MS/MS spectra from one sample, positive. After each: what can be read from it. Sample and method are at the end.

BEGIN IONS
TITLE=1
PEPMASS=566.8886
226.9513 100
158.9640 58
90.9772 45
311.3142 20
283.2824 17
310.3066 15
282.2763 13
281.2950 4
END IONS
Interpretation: Reads as salt cluster ion (C8O8F12Na5+). Retention time: 28.0 min.

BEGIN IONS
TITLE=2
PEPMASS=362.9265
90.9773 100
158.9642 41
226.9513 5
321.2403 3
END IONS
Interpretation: Reads as salt cluster ion (C5H5O10Na6+). Retention time: 27.8 min.

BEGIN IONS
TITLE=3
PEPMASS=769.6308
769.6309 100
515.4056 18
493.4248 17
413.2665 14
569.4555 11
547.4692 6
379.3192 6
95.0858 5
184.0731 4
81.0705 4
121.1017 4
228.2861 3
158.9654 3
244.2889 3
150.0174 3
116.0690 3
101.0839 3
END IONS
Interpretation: Tentative composition C47H86NaO6+. A better scan would help confirm this. Retention time: 27.8 min.
Peaks: 81.0705 C6H9+; 95.0858 C7H11+; 121.1017 C9H13+; 184.0731 C9H12O4+•; 379.3192 C22H44NaO3+; 493.4248 C29H58NaO4+; 569.4555 C35H62NaO4+; 769.6309 precursor

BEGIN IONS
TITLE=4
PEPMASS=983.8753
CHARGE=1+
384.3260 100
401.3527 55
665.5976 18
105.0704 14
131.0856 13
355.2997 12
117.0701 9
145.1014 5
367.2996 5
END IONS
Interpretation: By mass alone: 145.1014 C11H13+, 131.0856 C10H11+, 117.0701 C9H9+, 105.0704 C8H9+. No formula scored well. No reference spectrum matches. Retention time: 27.8 min.

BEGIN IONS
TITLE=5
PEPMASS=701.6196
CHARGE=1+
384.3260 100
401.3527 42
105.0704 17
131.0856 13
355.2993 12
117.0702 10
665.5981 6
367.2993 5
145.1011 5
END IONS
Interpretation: Tentative composition C44H81N2O4+. Likely class: Fatty Acyls. Retention time: 27.8 min.
Peaks: 105.0704 C8H9+; 117.0702 C9H9+; 131.0856 C10H11+; 145.1011 C11H13+
Possible structures for C44H80N2O4 [M+H]+ (probability): CCCCCCC(O)CCCCCCCCCCC(=O)NCc1cccc(CNC(=O)CCCCCCCCCCC(O)CCCCCC)c1 0.42; something else 0.58

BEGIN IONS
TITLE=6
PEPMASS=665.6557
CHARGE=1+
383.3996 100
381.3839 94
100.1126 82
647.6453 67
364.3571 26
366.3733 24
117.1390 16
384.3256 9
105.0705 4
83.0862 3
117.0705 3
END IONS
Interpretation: Ion C42H85N2O3+, likely [M+H]+ of C42H84N2O3; structure open. Retention time: 27.8 min.

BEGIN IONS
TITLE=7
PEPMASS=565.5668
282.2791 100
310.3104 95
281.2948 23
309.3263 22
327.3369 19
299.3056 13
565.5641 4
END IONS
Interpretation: The ion is C36H73N2O2+. Retention time: 28.0 min.

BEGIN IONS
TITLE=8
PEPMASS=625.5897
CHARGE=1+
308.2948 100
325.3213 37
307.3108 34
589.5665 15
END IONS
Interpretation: The ion is C38H77N2O4+. Retention time: 27.8 min.

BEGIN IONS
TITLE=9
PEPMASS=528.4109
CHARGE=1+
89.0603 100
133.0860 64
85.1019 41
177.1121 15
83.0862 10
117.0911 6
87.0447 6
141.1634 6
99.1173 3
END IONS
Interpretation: Tentatively CCCCCCCCCCOCCOCCOCCOCCOCCOCCOCCOCCO or a related isomer (C26H54O9, [M+NH4]+). Likely class: Organooxygen compounds. Retention time: 28.0 min.
Peaks: 83.0862 C6H11+; 85.1019 C6H13+; 87.0447 C4H7O2+; 89.0603 C4H9O2+; 117.0911 C6H13O2+; 133.0860 C6H13O3+; 141.1634 C10H21+; 177.1121 C8H17O4+
Possible structures for C26H54O9 [M+NH4]+ (probability): CCCCCCCCCCOCCOCCOCCOCCOCCOCCOCCOCCO 0.47; CC(C)CCCCCCCOCCOCCOCCOCCOCCOCCOCCOCCO 0.08; CCCCCC(CCC)COCCOCCOCCOCCOCCOCCOCCOCCO 0.04; something else 0.41

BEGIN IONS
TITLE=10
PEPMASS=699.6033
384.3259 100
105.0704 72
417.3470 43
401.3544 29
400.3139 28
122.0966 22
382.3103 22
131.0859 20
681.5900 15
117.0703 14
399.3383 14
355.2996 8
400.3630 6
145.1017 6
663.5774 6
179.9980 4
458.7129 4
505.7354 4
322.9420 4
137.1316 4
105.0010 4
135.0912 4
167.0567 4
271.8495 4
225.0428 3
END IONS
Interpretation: Tentative composition C44H79N2O4+. Retention time: 28.0 min.
Peaks: 105.0704 C8H9+; 117.0703 C9H9+; 122.0966 C8H12N+; 131.0859 C10H11+; 145.1017 C11H13+; 399.3383 C26H43N2O+; 401.3544 C26H45N2O+
Possible structures for C44H78N2O4 [M+H]+ (probability): CCCCCCC(O)CC=CCCCCCCCC(=O)NCc1cccc(CNC(=O)CCCCCCCCCCC(O)CCCCCC)c1 (in silico) 0.15; something else 0.85

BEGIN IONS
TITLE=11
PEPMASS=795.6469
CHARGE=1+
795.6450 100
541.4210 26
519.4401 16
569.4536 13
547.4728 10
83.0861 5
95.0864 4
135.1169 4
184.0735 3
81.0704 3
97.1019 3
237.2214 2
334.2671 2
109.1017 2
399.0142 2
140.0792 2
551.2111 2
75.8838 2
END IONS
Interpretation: By mass alone: 135.1169 C10H15+, 109.1017 C8H13+, 97.1019 C7H13+, 95.0864 C7H11+, 83.0861 C6H11+, 81.0704 C6H9+. No formula scored well. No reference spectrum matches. Retention time: 27.9 min.

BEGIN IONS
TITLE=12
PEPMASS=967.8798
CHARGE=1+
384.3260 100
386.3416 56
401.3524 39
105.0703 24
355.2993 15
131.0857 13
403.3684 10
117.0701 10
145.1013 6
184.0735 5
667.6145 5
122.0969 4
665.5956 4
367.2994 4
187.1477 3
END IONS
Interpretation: By mass alone: 145.1013 C11H13+, 131.0857 C10H11+, 117.0701 C9H9+, 105.0703 C8H9+. No formula scored well. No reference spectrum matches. Retention time: 27.9 min.

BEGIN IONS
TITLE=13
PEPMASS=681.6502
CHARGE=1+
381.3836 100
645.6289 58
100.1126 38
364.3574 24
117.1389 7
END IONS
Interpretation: The ion is C42H85N2O4+. Retention time: 27.9 min.

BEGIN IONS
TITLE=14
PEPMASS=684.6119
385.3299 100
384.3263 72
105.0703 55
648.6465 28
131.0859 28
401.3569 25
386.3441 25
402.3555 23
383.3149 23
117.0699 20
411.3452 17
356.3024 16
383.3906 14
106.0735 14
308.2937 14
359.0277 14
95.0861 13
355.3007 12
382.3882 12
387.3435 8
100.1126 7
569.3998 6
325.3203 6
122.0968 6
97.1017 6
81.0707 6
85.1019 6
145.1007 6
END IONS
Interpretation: By mass alone: 131.0859 C10H11+, 122.0968 C8H12N+, 117.0699 C9H9+, 105.0703 C8H9+, 100.1126 C6H14N+, 97.1017 C7H13+, 95.0861 C7H11+, 85.1019 C6H13+, 81.0707 C6H9+. No formula scored well. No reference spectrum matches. Retention time: 27.8 min.

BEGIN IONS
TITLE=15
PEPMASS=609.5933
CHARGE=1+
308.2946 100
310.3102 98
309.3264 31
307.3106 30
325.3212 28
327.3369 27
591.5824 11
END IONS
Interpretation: The ion is C38H77N2O3+. Retention time: 28.0 min.

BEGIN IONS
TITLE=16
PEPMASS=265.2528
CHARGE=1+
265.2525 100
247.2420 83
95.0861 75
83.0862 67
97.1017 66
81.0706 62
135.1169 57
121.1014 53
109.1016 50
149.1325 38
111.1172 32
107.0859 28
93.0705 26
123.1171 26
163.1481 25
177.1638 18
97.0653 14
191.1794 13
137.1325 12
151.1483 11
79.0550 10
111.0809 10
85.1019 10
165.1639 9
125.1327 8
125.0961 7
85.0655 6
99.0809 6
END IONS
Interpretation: The ion is C18H33O+. May be an in-source fragment. Retention time: 27.8 min.
Peaks: 79.0550 C6H7+; 81.0706 C6H9+; 83.0862 C6H11+; 85.0655 C5H9O+; 85.1019 C6H13+; 93.0705 C7H9+; 95.0861 C7H11+; 97.0653 C6H9O+; 97.1017 C7H13+; 99.0809 C6H11O+; 107.0859 C8H11+; 109.1016 C8H13+; 111.0809 C7H11O+; 111.1172 C8H15+; 121.1014 C9H13+; 123.1171 C9H15+; 125.0961 C8H13O+; 125.1327 C9H17+; 135.1169 C10H15+; 137.1325 C10H17+; 149.1325 C11H17+; 151.1483 C11H19+; 163.1481 C12H19+; 165.1639 C12H21+; 177.1638 C13H21+; 191.1794 C14H23+; 265.2525 precursor

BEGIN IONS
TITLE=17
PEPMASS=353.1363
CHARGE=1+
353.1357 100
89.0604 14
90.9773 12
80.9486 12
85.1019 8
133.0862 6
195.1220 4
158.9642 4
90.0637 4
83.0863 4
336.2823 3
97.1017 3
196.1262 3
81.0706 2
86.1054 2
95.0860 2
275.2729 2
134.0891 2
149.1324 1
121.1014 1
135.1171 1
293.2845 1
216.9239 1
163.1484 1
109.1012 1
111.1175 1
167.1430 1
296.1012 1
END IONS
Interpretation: By mass alone: 163.1484 C12H19+, 135.1171 C10H15+, 133.0862 C6H13O3+, 121.1014 C9H13+, 111.1175 C8H15+, 109.1012 C8H13+, 97.1017 C7H13+, 95.0860 C7H11+, 89.0604 C4H9O2+, 85.1019 C6H13+, 83.0863 C6H11+, 81.0706 C6H9+. Often a marker: 133.0862 (polyethylene glycol unit), 89.0604 (polyethylene glycol unit); isomers are possible. No formula scored well. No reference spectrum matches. Retention time: 27.8 min.

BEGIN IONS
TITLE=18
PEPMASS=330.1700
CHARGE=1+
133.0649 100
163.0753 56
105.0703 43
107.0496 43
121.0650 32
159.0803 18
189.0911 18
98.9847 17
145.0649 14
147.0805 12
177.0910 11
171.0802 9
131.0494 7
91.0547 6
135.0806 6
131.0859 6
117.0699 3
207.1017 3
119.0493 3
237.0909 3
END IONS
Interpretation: Tentatively c1cc(OCC2CO2)ccc1Cc1ccc(OCC2CO2)cc1 or a related isomer (C19H20O4, [M+NH4]+). Retention time: 28.0 min.
Peaks: 91.0547 C7H7+; 105.0703 C8H9+; 107.0496 C7H7O+; 121.0650 C8H9O+; 131.0494 C9H7O+; 131.0859 C10H11+; 133.0649 C9H9O+; 135.0806 C9H11O+; 145.0649 C10H9O+; 147.0805 C10H11O+; 159.0803 C11H11O+; 163.0753 C10H11O2+; 177.0910 C11H13O2+; 189.0911 C12H13O2+
Possible structures for C19H20O4 [M+NH4]+ (probability): c1cc(OCC2CO2)ccc1Cc1ccc(OCC2CO2)cc1 0.18; c1ccc(OCC2CO2)c(Cc2ccccc2OCC2CO2)c1 0.12; c1ccc(OCC2CO2)c(Cc2ccc(OCC3CO3)cc2)c1 0.07; something else 0.63

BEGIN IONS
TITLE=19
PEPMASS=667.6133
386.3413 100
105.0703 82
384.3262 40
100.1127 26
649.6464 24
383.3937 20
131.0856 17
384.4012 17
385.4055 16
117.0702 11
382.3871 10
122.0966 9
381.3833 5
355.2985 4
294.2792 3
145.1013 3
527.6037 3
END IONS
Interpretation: By mass alone: 131.0856 C10H11+, 122.0966 C8H12N+, 117.0702 C9H9+, 105.0703 C8H9+, 100.1127 C6H14N+. No formula scored well. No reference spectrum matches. Retention time: 27.9 min.

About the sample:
Organism: Homo sapiens
Instrument: Exactive (Thermo Scientific)
Sample: strain: HepG2; treatment: palmitate; material: hepatoma cells; extract: chloroform/methanol
Project: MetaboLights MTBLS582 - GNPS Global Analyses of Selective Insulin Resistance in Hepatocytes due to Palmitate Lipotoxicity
Keywords: Homo sapiens
Accession: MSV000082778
